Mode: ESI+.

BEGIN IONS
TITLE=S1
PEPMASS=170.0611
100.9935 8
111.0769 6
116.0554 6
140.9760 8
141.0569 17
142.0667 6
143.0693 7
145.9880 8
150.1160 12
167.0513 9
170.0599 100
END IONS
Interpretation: Composition C11H8NO+; not identified further. A better scan would help confirm this. Observed at 1.2 min.

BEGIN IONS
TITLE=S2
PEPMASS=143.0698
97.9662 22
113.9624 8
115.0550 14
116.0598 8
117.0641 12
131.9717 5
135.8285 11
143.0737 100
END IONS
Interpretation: Neutral losses: HCN to 116.0598. Observed at 1.3 min.

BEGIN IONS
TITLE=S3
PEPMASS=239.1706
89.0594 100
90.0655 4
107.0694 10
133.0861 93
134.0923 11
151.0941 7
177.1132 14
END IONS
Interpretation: No confident match or formula. Observed at 1.5 min.

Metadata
Organism: Homo sapiens
MS platform: maXis
Study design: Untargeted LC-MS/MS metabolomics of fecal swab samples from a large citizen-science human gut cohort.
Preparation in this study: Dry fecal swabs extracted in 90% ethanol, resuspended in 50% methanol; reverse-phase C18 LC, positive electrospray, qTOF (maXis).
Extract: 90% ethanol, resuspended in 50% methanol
Material: feces
Clinical group: healthy
Data set: AmericanGut3K dataset
